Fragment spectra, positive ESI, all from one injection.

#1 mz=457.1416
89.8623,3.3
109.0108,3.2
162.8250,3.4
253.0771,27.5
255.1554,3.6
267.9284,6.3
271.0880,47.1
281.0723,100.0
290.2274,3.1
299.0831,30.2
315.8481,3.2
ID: Tentative formulas, best first: C23H25N2O6S+ (score 0.34, explains 65%). Eluted at 8.4 min.

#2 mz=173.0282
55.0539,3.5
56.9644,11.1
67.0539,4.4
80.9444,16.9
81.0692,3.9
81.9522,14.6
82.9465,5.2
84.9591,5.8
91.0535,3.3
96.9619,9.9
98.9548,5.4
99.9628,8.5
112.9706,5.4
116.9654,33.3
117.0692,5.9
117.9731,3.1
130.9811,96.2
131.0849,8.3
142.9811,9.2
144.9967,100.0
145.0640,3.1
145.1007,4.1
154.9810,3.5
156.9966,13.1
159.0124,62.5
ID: Likely inorganic or metal-containing ion. This scan alone may not settle the call. Eluted at 8.4 min.

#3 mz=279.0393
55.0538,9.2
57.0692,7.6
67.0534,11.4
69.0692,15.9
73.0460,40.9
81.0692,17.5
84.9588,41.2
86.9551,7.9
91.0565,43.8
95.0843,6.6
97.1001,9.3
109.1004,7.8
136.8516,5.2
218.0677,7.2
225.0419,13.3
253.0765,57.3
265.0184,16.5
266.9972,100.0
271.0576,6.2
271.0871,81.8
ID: Low-mass fragments fit 81.0692 C6H9+, 69.0692 C5H9+, 67.0534 C5H7+, 57.0692 C4H9+, 55.0538 C4H7+. Eluted at 8.4 min.

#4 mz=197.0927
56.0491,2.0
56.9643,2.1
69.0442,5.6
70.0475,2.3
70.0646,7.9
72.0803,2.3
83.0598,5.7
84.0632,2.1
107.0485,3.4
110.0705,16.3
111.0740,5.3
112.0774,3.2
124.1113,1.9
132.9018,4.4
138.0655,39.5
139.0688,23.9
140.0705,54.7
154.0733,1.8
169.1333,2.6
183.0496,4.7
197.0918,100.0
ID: Low-mass fragments fit 107.0485 C7H7O+, 83.0598 C4H7N2+, 70.0646 C4H8N+, 69.0442 C3H5N2+. Eluted at 8.4 min.

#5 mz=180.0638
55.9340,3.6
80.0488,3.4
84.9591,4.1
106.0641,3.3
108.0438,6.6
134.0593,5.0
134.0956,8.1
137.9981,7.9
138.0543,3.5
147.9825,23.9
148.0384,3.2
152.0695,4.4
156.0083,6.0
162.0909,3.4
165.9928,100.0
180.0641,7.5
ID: Tentative composition C9H10NO3+. Much of the strong signal is not assigned to this ion. Eluted at 8.4 min.

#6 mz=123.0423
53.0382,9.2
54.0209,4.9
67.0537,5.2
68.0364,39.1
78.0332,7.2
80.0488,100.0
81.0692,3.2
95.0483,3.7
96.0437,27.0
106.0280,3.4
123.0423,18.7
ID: Low-mass fragments fit 78.0332 C5H4N+, 67.0537 C5H7+, 53.0382 C4H5+. Eluted at 8.4 min.

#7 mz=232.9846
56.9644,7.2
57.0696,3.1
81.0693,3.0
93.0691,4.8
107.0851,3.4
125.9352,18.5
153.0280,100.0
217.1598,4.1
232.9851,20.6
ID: Mass differences fit SO3 to 153.0280. Low-mass fragments fit 153.0280 C6H5N2O3+. Eluted at 8.4 min.

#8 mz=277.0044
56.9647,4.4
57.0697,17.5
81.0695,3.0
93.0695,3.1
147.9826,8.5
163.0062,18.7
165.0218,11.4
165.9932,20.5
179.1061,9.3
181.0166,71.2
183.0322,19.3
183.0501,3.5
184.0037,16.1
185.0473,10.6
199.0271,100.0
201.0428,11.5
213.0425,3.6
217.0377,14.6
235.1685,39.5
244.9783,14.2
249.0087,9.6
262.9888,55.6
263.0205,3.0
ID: Tentative formulas, best first: C7H9N4O4S2+ (score 0.11, explains 87%). Mass differences fit CH4O to 244.9783. Low-mass fragments fit 57.0697 C4H9+. Eluted at 8.4 min.

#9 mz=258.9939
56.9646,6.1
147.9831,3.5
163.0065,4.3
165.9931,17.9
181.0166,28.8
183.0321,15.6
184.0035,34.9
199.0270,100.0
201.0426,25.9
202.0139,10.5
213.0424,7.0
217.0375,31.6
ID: Likely metal adduct ion. Eluted at 8.4 min.

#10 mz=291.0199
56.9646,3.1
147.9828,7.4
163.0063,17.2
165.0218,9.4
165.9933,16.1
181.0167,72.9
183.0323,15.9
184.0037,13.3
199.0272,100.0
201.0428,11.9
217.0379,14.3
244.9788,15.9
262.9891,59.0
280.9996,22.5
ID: Likely metal adduct ion. Eluted at 8.4 min.

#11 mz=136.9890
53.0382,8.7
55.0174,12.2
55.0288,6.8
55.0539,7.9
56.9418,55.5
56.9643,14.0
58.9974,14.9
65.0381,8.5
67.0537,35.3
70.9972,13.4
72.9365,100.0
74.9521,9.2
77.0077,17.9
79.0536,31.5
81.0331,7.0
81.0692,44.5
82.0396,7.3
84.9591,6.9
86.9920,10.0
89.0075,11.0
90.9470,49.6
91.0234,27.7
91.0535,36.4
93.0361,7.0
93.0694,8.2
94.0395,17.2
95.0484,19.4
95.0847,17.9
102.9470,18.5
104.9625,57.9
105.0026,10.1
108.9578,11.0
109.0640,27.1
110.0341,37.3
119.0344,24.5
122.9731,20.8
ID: Probably not a sample metabolite as such: iron adduct ion, FeC2H9O3+. Eluted at 8.4 min.

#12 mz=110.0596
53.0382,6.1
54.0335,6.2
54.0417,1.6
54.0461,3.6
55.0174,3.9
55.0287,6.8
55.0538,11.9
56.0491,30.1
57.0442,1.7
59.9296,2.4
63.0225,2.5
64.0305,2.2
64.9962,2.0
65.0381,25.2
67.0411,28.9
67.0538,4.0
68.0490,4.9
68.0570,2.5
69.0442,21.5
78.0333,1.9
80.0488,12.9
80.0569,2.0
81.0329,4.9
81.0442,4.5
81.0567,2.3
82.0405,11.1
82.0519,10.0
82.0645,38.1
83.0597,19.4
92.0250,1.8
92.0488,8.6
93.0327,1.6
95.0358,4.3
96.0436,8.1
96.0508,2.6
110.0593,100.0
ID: Ion C6H8NO+, likely [M+H]+ of C6H7NO; structure open. Eluted at 8.4 min.
Assigned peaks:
53.0382: C4H5+ (loss of C2H3NO)
54.0335: C3H4N+ (loss of C3H4O)
55.0174: C3H3O+ (loss of C3H5N)
55.0538: C4H7+ (loss of C2HNO)
56.0491: C3H6N+ (loss of C3H2O)
63.0225: C5H3+ (loss of CH5NO)
65.0381: C5H5+ (loss of CH3NO)
67.0538: C5H7+ (loss of HNCO)
68.0490: C4H6N+ (loss of C2H2O)
78.0333: C5H4N+ (loss of CH4O)
80.0488: C5H6N+ (loss of CH2O)
81.0329: C5H5O+ (loss of CH3N)
82.0645: C5H8N+ (loss of CO)
92.0488: C6H6N+ (loss of H2O)
93.0327: C6H5O+ (loss of NH3)
95.0358: C5H5NO+•
96.0436: C5H6NO+ (loss of CH2)
110.0593: precursor

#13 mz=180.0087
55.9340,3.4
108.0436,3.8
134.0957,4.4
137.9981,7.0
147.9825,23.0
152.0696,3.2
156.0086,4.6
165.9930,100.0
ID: Probably not a sample metabolite as such: calcium adduct ion, CaC7H8O3+. Eluted at 8.5 min.

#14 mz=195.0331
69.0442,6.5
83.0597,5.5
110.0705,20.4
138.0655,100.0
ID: Low-mass fragments fit 83.0597 C4H7N2+, 69.0442 C3H5N2+. Eluted at 8.5 min.

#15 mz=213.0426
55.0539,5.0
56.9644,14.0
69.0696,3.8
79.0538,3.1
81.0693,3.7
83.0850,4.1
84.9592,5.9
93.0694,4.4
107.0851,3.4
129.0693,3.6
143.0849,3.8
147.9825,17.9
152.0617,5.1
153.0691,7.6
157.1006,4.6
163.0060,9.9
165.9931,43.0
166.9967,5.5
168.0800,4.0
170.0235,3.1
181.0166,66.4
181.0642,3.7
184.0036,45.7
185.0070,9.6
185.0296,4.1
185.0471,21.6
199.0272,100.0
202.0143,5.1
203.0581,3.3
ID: Probably not a sample metabolite as such: calcium adduct ion, CaC8H13O4+. Eluted at 8.5 min.

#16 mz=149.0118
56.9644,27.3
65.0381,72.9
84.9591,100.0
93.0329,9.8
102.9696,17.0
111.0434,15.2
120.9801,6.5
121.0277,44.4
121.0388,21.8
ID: Probably not a sample metabolite as such: calcium adduct ion, CaC3H9O4+. This scan alone may not settle the call. Eluted at 8.5 min.

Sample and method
Organism: Homo sapiens
Mass spectrometer: Orbitrap Fusion Lumos
Material: plasma (NIST SRM 1950)
Method: C18 HSS T3, positive mode
Extract: cold ethanol protein precipitation
Project: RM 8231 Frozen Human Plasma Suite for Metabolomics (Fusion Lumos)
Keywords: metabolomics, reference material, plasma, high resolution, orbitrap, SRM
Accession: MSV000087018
